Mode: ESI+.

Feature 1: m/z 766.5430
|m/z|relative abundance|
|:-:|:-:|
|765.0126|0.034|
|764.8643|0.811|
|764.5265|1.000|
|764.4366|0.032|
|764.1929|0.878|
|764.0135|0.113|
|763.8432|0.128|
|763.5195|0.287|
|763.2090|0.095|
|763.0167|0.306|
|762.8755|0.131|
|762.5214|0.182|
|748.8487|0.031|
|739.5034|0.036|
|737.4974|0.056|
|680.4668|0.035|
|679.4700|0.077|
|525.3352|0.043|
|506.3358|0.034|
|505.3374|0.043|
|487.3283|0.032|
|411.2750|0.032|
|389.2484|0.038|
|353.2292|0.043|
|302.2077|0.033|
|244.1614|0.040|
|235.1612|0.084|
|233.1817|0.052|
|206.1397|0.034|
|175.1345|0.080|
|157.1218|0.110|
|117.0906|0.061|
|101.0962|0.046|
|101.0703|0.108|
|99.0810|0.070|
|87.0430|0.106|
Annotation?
Best ion formula, uncertain: C43H77NO8P+. This scan alone may not settle the call. Much of the strong signal is not assigned to this ion. Retention time: 557 s.

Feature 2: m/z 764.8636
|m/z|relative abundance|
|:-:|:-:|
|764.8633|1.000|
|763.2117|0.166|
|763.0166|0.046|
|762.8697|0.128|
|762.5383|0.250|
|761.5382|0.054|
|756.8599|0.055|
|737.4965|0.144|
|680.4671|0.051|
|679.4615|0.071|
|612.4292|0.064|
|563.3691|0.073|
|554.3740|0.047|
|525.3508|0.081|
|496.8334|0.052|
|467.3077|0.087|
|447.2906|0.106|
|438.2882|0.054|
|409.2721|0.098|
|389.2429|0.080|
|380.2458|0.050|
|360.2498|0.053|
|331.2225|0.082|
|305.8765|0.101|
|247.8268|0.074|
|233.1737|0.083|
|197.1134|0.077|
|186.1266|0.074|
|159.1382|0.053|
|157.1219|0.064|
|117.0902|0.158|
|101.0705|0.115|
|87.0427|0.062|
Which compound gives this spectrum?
Low-mass fragments fit 159.1382 C9H19O2+, 101.0705 C4H9N2O+. No confident formula. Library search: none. Retention time: 566 s.

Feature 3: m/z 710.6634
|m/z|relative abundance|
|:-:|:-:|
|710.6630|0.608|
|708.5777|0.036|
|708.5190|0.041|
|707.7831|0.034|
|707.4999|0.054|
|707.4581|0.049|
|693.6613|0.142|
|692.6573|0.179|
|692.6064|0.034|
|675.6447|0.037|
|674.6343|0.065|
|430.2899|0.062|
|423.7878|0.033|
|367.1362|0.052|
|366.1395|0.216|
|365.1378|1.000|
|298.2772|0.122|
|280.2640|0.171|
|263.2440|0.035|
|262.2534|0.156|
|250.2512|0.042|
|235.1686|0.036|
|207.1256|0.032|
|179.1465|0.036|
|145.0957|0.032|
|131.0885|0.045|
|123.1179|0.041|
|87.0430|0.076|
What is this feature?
Composition C44H88NO5+; not identified further. Retention time: 555 s.

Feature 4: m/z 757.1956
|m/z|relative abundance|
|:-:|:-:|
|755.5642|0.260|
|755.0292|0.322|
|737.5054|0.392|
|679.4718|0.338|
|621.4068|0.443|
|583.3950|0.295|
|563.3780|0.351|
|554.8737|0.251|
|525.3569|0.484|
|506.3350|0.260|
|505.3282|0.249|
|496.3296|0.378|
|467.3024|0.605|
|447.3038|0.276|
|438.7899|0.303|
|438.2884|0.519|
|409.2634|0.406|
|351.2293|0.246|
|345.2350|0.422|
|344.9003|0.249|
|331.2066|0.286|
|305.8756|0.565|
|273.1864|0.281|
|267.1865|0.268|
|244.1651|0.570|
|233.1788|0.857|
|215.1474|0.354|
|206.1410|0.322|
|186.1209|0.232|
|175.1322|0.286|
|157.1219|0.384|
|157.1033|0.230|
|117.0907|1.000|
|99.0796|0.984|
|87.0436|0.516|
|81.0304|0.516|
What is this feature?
Low-mass fragments fit 117.0907 C6H13O2+, 87.0436 C4H7O2+. No confident formula. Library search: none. Retention time: 559 s.

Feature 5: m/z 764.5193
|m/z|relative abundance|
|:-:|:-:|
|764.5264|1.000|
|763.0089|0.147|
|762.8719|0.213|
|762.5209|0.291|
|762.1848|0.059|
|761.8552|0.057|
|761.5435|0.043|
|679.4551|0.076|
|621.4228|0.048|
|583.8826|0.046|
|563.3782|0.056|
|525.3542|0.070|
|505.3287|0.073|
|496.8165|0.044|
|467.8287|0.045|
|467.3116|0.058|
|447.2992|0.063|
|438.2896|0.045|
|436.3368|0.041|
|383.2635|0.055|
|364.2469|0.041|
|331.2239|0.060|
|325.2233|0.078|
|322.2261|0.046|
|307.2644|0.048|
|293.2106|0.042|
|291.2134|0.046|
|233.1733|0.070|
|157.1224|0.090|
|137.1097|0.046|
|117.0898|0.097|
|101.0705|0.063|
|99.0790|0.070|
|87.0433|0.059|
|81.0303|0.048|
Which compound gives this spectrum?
Best ion formula, uncertain: C43H75NO8P+. This scan alone may not settle the call. Retention time: 554 s.

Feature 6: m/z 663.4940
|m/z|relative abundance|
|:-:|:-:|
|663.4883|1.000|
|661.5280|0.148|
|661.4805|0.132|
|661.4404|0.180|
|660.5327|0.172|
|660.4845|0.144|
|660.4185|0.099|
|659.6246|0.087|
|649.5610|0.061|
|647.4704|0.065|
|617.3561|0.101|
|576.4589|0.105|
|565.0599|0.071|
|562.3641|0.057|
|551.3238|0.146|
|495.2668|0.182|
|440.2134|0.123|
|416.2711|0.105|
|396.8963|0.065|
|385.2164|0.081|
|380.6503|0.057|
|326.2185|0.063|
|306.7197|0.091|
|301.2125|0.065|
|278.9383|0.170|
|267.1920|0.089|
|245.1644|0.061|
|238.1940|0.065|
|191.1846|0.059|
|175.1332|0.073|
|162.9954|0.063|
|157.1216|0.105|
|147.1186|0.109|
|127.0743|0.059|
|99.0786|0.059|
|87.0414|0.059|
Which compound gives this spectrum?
Best ion formula, uncertain: C36H68N2NaO7+. This scan alone may not settle the call. Retention time: 553 s.

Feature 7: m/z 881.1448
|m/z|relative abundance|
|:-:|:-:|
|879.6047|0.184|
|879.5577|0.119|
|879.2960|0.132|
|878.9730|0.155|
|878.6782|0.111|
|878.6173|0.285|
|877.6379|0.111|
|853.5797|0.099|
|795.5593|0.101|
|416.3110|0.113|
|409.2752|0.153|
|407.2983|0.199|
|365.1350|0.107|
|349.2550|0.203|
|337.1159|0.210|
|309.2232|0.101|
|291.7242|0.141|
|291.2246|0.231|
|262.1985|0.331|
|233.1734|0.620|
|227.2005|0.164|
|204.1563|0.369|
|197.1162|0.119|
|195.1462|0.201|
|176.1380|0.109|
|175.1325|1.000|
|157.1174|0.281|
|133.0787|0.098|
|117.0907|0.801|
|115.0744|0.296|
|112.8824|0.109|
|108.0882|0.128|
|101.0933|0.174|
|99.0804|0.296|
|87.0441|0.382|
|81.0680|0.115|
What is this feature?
Low-mass fragments fit 99.0804 C6H11O+, 87.0441 C4H7O2+. No confident formula. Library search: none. Retention time: 564 s.

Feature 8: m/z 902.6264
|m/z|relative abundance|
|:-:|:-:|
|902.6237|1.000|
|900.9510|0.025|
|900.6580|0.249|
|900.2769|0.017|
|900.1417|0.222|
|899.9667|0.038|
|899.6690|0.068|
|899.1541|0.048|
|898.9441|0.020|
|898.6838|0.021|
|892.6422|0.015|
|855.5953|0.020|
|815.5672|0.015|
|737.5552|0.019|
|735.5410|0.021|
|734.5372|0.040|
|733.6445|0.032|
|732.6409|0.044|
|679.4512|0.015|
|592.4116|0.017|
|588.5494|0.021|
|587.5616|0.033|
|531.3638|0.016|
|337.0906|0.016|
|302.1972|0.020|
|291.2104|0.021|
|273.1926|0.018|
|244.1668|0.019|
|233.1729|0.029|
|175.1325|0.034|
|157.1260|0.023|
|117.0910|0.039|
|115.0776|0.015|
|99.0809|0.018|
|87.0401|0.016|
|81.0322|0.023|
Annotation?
Low-mass fragments fit 117.0910 C6H13O2+, 99.0809 C6H11O+. No confident formula. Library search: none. Retention time: 557 s.

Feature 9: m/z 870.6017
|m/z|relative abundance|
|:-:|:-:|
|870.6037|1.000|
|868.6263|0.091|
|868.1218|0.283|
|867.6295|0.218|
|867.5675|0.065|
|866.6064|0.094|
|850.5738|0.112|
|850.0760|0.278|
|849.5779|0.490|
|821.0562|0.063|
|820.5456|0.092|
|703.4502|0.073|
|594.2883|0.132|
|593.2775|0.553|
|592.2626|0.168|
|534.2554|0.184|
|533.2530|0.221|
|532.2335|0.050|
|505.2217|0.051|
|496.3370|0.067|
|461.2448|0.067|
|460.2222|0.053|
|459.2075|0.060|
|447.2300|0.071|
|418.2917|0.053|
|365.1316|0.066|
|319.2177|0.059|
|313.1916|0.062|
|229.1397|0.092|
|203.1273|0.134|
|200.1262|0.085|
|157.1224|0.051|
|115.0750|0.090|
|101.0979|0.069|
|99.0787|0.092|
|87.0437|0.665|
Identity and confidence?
Low-mass fragments fit 157.1224 C9H17O2+, 87.0437 C4H7O2+. No confident formula. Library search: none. Retention time: 562 s.

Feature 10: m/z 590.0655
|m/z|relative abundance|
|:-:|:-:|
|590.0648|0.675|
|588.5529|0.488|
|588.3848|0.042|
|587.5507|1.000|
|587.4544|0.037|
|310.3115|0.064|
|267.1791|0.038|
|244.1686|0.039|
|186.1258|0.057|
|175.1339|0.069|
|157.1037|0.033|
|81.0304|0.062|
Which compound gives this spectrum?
Reads as inorganic or metal-containing ion. This scan alone may not settle the call. Retention time: 549 s.

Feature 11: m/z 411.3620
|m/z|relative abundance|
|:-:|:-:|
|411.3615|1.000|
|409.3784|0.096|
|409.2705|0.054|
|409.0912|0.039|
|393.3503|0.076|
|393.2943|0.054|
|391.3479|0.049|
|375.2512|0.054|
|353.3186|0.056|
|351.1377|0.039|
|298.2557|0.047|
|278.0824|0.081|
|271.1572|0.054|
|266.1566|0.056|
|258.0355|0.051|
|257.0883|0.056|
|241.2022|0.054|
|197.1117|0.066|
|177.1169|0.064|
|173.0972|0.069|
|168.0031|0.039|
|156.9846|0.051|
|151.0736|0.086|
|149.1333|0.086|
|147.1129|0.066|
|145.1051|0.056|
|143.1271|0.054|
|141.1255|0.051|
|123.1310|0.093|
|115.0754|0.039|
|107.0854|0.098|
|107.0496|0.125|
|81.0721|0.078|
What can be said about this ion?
Best ion formula, uncertain: C29H47O+. Retention time: 551 s.

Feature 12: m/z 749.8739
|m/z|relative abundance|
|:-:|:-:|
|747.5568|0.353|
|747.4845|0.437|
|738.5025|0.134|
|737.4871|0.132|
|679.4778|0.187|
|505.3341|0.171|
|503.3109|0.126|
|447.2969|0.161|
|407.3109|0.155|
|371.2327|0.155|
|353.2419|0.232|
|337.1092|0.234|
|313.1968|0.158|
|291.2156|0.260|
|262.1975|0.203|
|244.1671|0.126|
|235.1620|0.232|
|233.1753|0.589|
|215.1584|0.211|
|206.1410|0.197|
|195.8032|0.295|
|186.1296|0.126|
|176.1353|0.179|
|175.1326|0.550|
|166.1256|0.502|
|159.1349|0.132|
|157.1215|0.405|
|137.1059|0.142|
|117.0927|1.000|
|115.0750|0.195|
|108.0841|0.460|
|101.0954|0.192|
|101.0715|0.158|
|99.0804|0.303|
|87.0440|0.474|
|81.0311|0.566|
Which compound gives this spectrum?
Low-mass fragments fit 101.0715 C4H9N2O+, 99.0804 C6H11O+, 87.0440 C4H7O2+. No confident formula. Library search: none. Retention time: 555 s.

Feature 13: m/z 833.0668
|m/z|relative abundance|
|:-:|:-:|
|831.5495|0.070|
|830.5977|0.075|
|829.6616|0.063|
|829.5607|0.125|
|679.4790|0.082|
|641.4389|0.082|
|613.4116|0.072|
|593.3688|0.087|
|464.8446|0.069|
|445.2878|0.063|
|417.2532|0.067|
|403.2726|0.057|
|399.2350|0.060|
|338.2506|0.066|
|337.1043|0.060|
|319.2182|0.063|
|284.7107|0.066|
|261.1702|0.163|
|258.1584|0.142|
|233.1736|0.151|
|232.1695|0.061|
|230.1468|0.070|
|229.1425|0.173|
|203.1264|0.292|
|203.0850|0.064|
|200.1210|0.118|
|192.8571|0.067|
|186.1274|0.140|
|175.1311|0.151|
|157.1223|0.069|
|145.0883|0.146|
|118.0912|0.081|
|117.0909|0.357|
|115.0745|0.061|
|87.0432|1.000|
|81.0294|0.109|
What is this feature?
Low-mass fragments fit 157.1223 C9H17O2+, 117.0909 C6H13O2+. No confident formula. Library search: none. Retention time: 553 s.

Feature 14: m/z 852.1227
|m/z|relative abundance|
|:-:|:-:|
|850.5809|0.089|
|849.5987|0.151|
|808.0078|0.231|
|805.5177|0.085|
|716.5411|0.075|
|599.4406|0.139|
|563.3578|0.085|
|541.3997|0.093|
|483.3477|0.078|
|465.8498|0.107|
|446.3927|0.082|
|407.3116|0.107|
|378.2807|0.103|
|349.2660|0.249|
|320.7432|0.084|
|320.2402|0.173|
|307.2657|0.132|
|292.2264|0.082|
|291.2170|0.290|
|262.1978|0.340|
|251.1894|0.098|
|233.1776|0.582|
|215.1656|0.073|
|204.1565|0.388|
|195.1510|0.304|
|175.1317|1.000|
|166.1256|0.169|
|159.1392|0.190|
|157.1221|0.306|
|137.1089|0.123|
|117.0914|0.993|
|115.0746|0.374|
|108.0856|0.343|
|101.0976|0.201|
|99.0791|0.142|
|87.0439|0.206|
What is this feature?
Low-mass fragments fit 157.1221 C9H17O2+, 117.0914 C6H13O2+, 87.0439 C4H7O2+. No confident formula. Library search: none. Retention time: 551 s.

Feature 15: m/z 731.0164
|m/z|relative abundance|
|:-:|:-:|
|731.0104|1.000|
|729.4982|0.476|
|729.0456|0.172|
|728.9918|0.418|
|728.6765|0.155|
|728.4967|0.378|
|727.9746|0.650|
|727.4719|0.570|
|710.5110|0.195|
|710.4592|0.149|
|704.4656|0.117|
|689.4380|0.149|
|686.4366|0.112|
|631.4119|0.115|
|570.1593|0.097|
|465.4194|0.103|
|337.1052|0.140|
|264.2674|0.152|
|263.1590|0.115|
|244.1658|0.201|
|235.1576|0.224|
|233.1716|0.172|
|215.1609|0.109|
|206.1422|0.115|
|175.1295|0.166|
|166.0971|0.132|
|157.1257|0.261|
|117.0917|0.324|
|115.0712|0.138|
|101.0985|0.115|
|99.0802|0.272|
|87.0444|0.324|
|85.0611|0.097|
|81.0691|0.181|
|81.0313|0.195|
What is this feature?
Low-mass fragments fit 166.0971 C8H12N3O+, 99.0802 C6H11O+, 87.0444 C4H7O2+, 81.0691 C6H9+. No confident formula. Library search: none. Retention time: 548 s.

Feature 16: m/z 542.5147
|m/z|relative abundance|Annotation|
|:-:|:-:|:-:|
|542.5131|1.000|C33H68NO4+ precursor|
|539.5878|0.034||
|539.5533|0.033||
|526.5026|0.057||
|525.5011|0.314||
|524.5052|0.982|C33H66NO3+|
|524.4343|0.045||
|507.4965|0.040||
|506.4987|0.059||
|272.2604|0.071||
|271.2838|0.050||
|270.2789|0.217|C17H36NO+|
|253.2696|0.060||
|252.2690|0.203|C17H34N+|
|240.2666|0.085||
Best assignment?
A weak lead: Cer 33:0;O3, C33H67NO4, [M+H]+. This scan alone may not settle the call. Retention time: 566 s.

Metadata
Source: Homo sapiens
MS platform: maXis
Preparation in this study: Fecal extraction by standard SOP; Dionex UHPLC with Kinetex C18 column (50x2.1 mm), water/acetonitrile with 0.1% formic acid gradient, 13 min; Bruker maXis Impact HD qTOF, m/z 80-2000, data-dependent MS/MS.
Material: feces
Dataset: Danone fermentation study
Keywords: fecal, fermentation, fermented foods
MassIVE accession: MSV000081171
